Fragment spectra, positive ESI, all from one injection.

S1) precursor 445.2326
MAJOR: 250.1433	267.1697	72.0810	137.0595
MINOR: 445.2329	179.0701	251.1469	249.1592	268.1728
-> [M+H]+ of C24H32N2O6; best candidate, uncertain: JBIR-94, COc1cc(CCC(=O)NCCCCNC(=O)CCc2ccc(O)c(OC)c2)ccc1O. Class: Phenols. Retention time: 3.4 min.
Chance of each structure for C24H32N2O6 [M+H]+: JBIR-94, COc1cc(CCC(=O)NCCCCNC(=O)CCc2ccc(O)c(OC)c2)ccc1O: 0.70; not listed: 0.30
Peaks: m/z 72.0810 C4H10N+; m/z 137.0595 C8H9O2+; m/z 179.0701 C10H11O3+; m/z 249.1592 C14H21N2O2+; m/z 250.1433 C14H20NO3+; m/z 267.1697 C14H23N2O3+; m/z 445.2329 C24H33N2O6+ (precursor)

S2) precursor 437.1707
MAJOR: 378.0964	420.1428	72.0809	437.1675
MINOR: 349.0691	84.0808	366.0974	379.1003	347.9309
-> Tentative composition C24H25N2O6+. Retention time: 3.4 min.
Peaks: m/z 72.0809 C4H10N+; m/z 84.0808 C5H10N+; m/z 349.0691 C20H13O6+ loss of C4H12N2; m/z 366.0974 C20H16NO6+ loss of C4H9N; m/z 378.0964 C21H16NO6+ loss of C3H9N; m/z 420.1428 C24H22NO6+ loss of NH3; m/z 437.1675 C24H25N2O6+ (precursor)

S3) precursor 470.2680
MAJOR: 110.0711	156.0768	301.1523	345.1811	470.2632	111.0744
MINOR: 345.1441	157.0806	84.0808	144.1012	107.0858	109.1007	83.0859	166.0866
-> Small ions: 166.0866 C9H12NO2+, 156.0768 C6H10N3O2+, 110.0711 C5H8N3+, 109.1007 C8H13+, 107.0858 C8H11+, 84.0808 C5H10N+, 83.0859 C6H11+. Possible markers: 110.0711 (histidine immonium). Retention time: 3.7 min.

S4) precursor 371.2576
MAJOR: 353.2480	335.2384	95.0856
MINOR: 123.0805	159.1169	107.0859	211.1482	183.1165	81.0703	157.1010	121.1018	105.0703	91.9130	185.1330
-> C24H35O3+; most likely C24H38O5 as [M+H-2H2O]+. No structure assigned. Class: Steroids and steroid derivatives. Retention time: 3.7 min.
Chance of each structure for C24H38O5 [M+H-2H2O]+: CC(CCC(=O)O)C1CCC2C3C(=CC(O)C12C)C1(C)CCC(O)CC1CC3O: 0.12; CC(CCC(=O)O)C1CCC2C3C(=O)C(O)C4CC(O)CCC4(C)C3CCC12C: 0.10; CC(CCC(=O)O)C1CCC2C3C(O)C=C4CC(O)CCC4(C)C3C(O)CC12C: 0.03; not listed: 0.75
Peaks: m/z 81.0703 C6H9+; m/z 95.0856 C7H11+; m/z 105.0703 C8H9+; m/z 107.0859 C8H11+; m/z 121.1018 C9H13+; m/z 123.0805 C8H11O+; m/z 157.1010 C12H13+; m/z 159.1169 C12H15+; m/z 183.1165 C14H15+; m/z 185.1330 C14H17+; m/z 211.1482 C16H19+; m/z 353.2480 C24H33O2+ loss of H2O

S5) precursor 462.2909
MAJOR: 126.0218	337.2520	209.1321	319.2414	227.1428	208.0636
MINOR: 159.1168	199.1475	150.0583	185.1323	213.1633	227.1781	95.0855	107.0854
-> Small ions: 159.1168 C12H15+, 107.0854 C8H11+, 95.0855 C7H11+. Retention time: 3.6 min.

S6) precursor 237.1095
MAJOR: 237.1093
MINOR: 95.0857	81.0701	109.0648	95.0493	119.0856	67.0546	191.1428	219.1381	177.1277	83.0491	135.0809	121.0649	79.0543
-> Small ions: 109.0648 C7H9O+, 95.0857 C7H11+, 95.0493 C6H7O+, 83.0491 C5H7O+, 81.0701 C6H9+, 79.0543 C6H7+, 67.0546 C5H7+. Retention time: 3.6 min.

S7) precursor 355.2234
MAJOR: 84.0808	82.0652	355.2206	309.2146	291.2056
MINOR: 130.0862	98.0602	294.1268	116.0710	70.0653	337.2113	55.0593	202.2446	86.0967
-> Tentative composition C18H31N2O5+. A better scan would help confirm this. Retention time: 3.4 min.
Peaks: m/z 70.0653 C4H8N+; m/z 82.0652 C5H8N+; m/z 84.0808 C5H10N+; m/z 86.0967 C5H12N+; m/z 98.0602 C5H8NO+; m/z 116.0710 C5H10NO2+; m/z 130.0862 C6H12NO2+; m/z 291.2056 C17H27N2O2+ loss of CH2O2 + H2O; m/z 337.2113 C18H29N2O4+ loss of H2O; m/z 355.2206 C18H31N2O5+ (precursor)

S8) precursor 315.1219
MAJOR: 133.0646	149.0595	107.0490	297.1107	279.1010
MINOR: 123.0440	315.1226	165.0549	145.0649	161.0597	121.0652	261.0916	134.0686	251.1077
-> Tentatively 6-Hydroxyenterolactone, O=C1OCC(Cc2cccc(O)c2)C1Cc1cc(O)ccc1O or a related isomer (C18H18O5, [M+H]+). Class: Furanoid lignans. Retention time: 3.6 min.
Chance of each structure for C18H18O5 [M+H]+: 5-Hydroxyenterolactone, O=C1OCC(Cc2cccc(O)c2)C1Cc1cc(O)cc(O)c1: 0.26; 4'-Hydroxyenterolactone, O=C1OCC(Cc2ccc(O)c(O)c2)C1Cc1cccc(O)c1: 0.10; 4-Hydroxyenterolactone, O=C1OCC(Cc2cccc(O)c2)C1Cc1ccc(O)c(O)c1: 0.08; 6'-Hydroxyenterolactone, O=C1OCC(Cc2cc(O)ccc2O)C1Cc1cccc(O)c1: 0.04; 6-Hydroxyenterolactone, O=C1OCC(Cc2cccc(O)c2)C1Cc1cc(O)ccc1O: 0.04; not listed: 0.48
Peaks: m/z 107.0490 C7H7O+; m/z 121.0652 C8H9O+; m/z 123.0440 C7H7O2+; m/z 133.0646 C9H9O+; m/z 145.0649 C10H9O+; m/z 149.0595 C9H9O2+; m/z 161.0597 C10H9O2+; m/z 165.0549 C9H9O3+; m/z 261.0916 C18H13O2+ loss of 3 H2O; m/z 279.1010 C18H15O3+ loss of 2 H2O; m/z 297.1107 C18H17O4+ loss of H2O; m/z 315.1226 C18H19O5+ (precursor)

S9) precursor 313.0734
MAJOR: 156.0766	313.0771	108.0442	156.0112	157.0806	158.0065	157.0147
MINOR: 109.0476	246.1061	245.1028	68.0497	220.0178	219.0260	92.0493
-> Small ions: 156.0766 C6H10N3O2+, 108.0442 C6H6NO+, 92.0493 C6H6N+, 68.0497 C4H6N+. Retention time: 3.6 min.

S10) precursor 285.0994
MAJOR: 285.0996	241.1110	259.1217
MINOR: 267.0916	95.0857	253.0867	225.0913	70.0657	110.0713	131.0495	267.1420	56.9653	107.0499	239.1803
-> Mass differences fit CO2 to 241.1110. Small ions: 110.0713 C5H8N3+, 95.0857 C7H11+, 70.0657 C4H8N+. Retention time: 3.4 min.

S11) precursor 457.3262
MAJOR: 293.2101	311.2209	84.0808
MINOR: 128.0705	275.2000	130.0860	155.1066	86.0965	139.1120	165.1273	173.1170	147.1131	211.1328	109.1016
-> Tentative composition C24H45N2O6+. A better scan would help confirm this. Retention time: 3.4 min.
Peaks: m/z 84.0808 C5H10N+; m/z 86.0965 C5H12N+; m/z 109.1016 C8H13+; m/z 128.0705 C6H10NO2+; m/z 130.0860 C6H12NO2+; m/z 139.1120 C9H15O+; m/z 147.1131 C6H15N2O2+; m/z 155.1066 C9H15O2+; m/z 165.1273 C11H17O+; m/z 173.1170 C9H17O3+; m/z 211.1328 C12H19O3+; m/z 293.2101 C18H29O3+; m/z 311.2209 C18H31O4+

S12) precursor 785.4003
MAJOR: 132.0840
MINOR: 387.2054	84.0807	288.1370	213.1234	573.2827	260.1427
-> C38H57N8O8S+; most likely C38H56N8O8S as [M+H]+. No structure assigned. Retention time: 3.6 min.
Chance of each structure for C38H56N8O8S [M+H]+: CSCCC(C(=O)NC(CCC(N)=O)C(=O)NC(C(=O)NC(Cc1c[nH]c2ccccc12)C(=O)N1CCCC1C(=O)N1CCCC1C(=O)O)C(C)C)N(C)C (in silico): 0.10; not listed: 0.90
Peaks: m/z 84.0807 C5H10N+; m/z 132.0840 C6H14NS+

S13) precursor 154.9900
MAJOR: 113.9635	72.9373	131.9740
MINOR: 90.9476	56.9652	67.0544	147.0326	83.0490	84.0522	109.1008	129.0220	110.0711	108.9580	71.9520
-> Likely inorganic or metal-containing ion. Retention time: 3.5 min.

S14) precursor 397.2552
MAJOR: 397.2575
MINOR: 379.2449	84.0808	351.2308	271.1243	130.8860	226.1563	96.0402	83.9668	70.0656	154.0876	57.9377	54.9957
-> Mass differences fit H2O to 379.2449. Small ions: 84.0808 C5H10N+, 70.0656 C4H8N+. Possible markers: 84.0808 (lysine or pipecolate immonium). Retention time: 3.4 min.

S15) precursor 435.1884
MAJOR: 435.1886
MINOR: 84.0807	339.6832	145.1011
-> Tentative composition C23H28N2NaO5+. A better scan would help confirm this. Retention time: 3.6 min.
Chance of each structure for C23H28N2O5 [M+Na]+: CCOc1cccc(C(O)=C2C(=O)C(=O)N(CCCN(C)C)C2c2ccc(C)o2)c1: 0.11; CCCOc1ccc(C(O)=C2C(=O)C(=O)N(CCCN(C)C)C2c2ccco2)cc1: 0.04; CC(C)Oc1ccc(C(O)=C2C(=O)C(=O)N(CCCN(C)C)C2c2ccco2)cc1: 0.04; not listed: 0.81
Peaks: m/z 84.0807 C5H10N+; m/z 145.1011 C11H13+; m/z 435.1886 C23H28N2NaO5+ (precursor)

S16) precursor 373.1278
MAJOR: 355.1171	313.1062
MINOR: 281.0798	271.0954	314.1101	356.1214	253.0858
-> C20H21O7+; most likely C20H20O7 as [M+H]+. No structure assigned. Retention time: 3.6 min.
Peaks: m/z 253.0858 C16H13O3+; m/z 271.0954 C16H15O4+; m/z 281.0798 C17H13O4+ loss of C3H8O3; m/z 313.1062 C18H17O5+ loss of C2H4O2; m/z 355.1171 C20H19O6+ loss of H2O

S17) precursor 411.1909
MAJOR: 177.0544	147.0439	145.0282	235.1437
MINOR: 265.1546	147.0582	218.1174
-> [M+H]+ of C23H26N2O5, probably COc1cc(C=CC(=O)NCCCCNC(=O)C=Cc2ccc(O)cc2)ccc1O. Class: Cinnamic acids and derivatives. Retention time: 3.6 min.
Chance of each structure for C23H26N2O5 [M+H]+: COc1cc(C=CC(=O)NCCCCNC(=O)C=Cc2ccc(O)cc2)ccc1O: 0.72; Coumaroyl feruloylputrescine, COc1cc(C=CC(=O)N(CCCCN)C(=O)C=Cc2ccc(O)cc2)ccc1O: 0.04; not listed: 0.24
Peaks: m/z 145.0282 C9H5O2+; m/z 147.0439 C9H7O2+ coumaroyl acylium; m/z 177.0544 C10H9O3+ feruloyl acylium; m/z 218.1174 C13H16NO2+; m/z 235.1437 C13H19N2O2+; m/z 265.1546 C14H21N2O3+

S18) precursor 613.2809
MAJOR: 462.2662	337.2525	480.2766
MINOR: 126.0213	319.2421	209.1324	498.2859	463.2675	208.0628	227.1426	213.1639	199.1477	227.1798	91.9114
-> Composition C26H49N2O10S2+; not identified further. Class: Steroids and steroid derivatives. Retention time: 3.6 min.
Peaks: m/z 126.0213 C2H8NO3S+; m/z 199.1477 C15H19+; m/z 213.1639 C16H21+; m/z 227.1426 C16H19O+; m/z 227.1798 C17H23+

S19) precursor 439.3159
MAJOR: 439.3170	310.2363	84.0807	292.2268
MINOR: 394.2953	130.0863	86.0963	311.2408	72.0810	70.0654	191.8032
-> Tentative composition C24H43N2O5+. A better scan would help confirm this. Retention time: 3.4 min.
Peaks: m/z 70.0654 C4H8N+; m/z 72.0810 C4H10N+; m/z 84.0807 C5H10N+; m/z 86.0963 C5H12N+; m/z 130.0863 C6H12NO2+; m/z 292.2268 C18H30NO2+; m/z 310.2363 C18H32NO3+; m/z 394.2953 C23H40NO4+ loss of CH3NO; m/z 439.3170 C24H43N2O5+ (precursor)

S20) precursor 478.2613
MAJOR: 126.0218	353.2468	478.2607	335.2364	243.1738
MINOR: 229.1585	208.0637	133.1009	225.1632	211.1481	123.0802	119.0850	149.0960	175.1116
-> C26H40NO5S+; most likely C26H43NO7S as [M+H-2H2O]+. No structure assigned. Class: Steroids and steroid derivatives. Retention time: 3.4 min.
Chance of each structure: CC(CCC(=O)NCCS(=O)(=O)O)C1CCC2C3C=CC4CC(=O)CCC4(C)C3CC(O)C12C as [M+H-H2O]+ (in silico): 0.07; CC(CCC(=O)NCCS(=O)(=O)O)C1CCC2=C3CCC4CC(=O)CCC4(C)C3C=CC21C as [M+H]+ (in silico): 0.04; not listed: 0.89
Peaks: m/z 119.0850 C9H11+; m/z 123.0802 C8H11O+; m/z 126.0218 C2H8NO3S+; m/z 133.1009 C10H13+; m/z 149.0960 C10H13O+; m/z 175.1116 C12H15O+; m/z 208.0637 C7H14NO4S+; m/z 211.1481 C16H19+; m/z 225.1632 C17H21+; m/z 229.1585 C16H21O+; m/z 243.1738 C17H23O+; m/z 335.2364 C24H31O+; m/z 353.2468 C24H33O2+; m/z 478.2607 C26H40NO5S+ (precursor)

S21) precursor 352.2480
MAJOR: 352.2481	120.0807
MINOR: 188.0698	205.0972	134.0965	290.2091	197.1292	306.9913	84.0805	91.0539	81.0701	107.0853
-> Tentative composition C20H34NO4+. A better scan would help confirm this. Retention time: 3.5 min.
Peaks: m/z 81.0701 C6H9+; m/z 84.0805 C5H10N+; m/z 91.0539 C7H7+; m/z 107.0853 C8H11+; m/z 120.0807 C8H10N+; m/z 134.0965 C9H12N+; m/z 188.0698 C11H10NO2+; m/z 352.2481 C20H34NO4+ (precursor)

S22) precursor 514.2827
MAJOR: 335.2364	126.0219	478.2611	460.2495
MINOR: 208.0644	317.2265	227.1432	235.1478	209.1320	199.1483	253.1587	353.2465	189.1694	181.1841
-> [M+H]+ of C26H43NO7S; best candidate, uncertain: 7-oxo-taurodeoxycholate, CC(CCC(=O)NCCS(=O)(=O)O)C1CCC2C3C(=O)CC4CC(O)CCC4(C)C3CC(O)C12C. Class: Steroids and steroid derivatives. Retention time: 3.5 min.
Chance of each structure for C26H43NO7S [M+H]+: 7-oxo-taurodeoxycholate, CC(CCC(=O)NCCS(=O)(=O)O)C1CCC2C3C(=O)CC4CC(O)CCC4(C)C3CC(O)C12C: 0.52; not listed: 0.48
Peaks: m/z 126.0219 C2H8NO3S+; m/z 199.1483 C15H19+; m/z 208.0644 C7H14NO4S+; m/z 209.1320 C16H17+; m/z 227.1432 C16H19O+; m/z 235.1478 C18H19+; m/z 253.1587 C18H21O+; m/z 317.2265 C24H29+; m/z 335.2364 C24H31O+; m/z 353.2465 C24H33O2+; m/z 460.2495 C26H38NO4S+ loss of 3 H2O; m/z 478.2611 C26H40NO5S+ loss of 2 H2O

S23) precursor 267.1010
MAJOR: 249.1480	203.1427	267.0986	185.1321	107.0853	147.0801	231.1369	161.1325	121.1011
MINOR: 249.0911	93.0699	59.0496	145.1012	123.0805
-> Composition C17H15O3+; not identified further. Retention time: 3.4 min.

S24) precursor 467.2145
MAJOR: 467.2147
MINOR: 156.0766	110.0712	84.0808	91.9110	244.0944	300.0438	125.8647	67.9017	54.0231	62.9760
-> Composition C24H32N2NaO6+; not identified further. This ion alone may not settle the call. Retention time: 3.4 min.

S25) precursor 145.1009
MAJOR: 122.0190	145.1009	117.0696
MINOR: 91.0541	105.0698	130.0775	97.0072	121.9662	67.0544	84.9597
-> Composition C11H13+; not identified further. Retention time: 3.5 min.

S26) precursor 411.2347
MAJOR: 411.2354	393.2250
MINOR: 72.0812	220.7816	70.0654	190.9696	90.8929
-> Mass differences fit H2O to 393.2250. Small ions: 72.0812 C4H10N+, 70.0654 C4H8N+. Possible markers: 70.0654 (proline immonium). Retention time: 3.5 min.

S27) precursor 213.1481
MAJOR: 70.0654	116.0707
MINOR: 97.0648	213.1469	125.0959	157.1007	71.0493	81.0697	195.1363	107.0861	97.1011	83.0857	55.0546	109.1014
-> Small ions: 125.0959 C8H13O+, 107.0861 C8H11+, 97.1011 C7H13+, 97.0648 C6H9O+, 83.0857 C6H11+, 81.0697 C6H9+, 71.0493 C4H7O+, 55.0546 C4H7+. Retention time: 3.5 min.

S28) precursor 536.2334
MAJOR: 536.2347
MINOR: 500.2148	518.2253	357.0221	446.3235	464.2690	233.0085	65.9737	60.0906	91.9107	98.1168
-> C24H34N5O9+; most likely C24H33N5O9 as [M+H]+. No structure assigned. A better scan would help confirm this. Retention time: 3.6 min.
Chance of each structure for C24H33N5O9 [M+H]+: Cc1cc2nc3c(=O)[nH]c(=O)nc-3n(CCCCCCC(=O)O)c2cc1NCC(O)C(O)C(O)C(O)CO: 0.22; Cc1cc2nc3c(=O)n(CCCCCCC(=O)O)c(=O)[nH]c3nc2cc1NCC(O)C(O)C(O)C(O)CO: 0.11; not listed: 0.67
Peaks: m/z 500.2148 C24H30N5O7+ loss of 2 H2O; m/z 518.2253 C24H32N5O8+ loss of H2O; m/z 536.2347 C24H34N5O9+ (precursor)

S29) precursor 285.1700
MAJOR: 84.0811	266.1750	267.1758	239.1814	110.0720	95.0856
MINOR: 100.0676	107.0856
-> Small ions: 107.0856 C8H11+, 95.0856 C7H11+, 84.0811 C5H10N+. Possible markers: 84.0811 (lysine or pipecolate immonium). Retention time: 3.5 min.

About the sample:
Sample origin: Mus musculus
MS platform: Q Exactive
Strain: C57BL/6N
Method: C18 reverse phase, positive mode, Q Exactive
Material: stool
Latitude and longitude as deposited: 42.06 N, 87.67 W
Extract: methanol-water (1:1)
Sleep: sleep deprivation
Time: post stress
Treatment: BBS (control)
Data set: ONR Primary - Stool
Tags: sleep, GNPS, ONR, Stool, Metabolomics
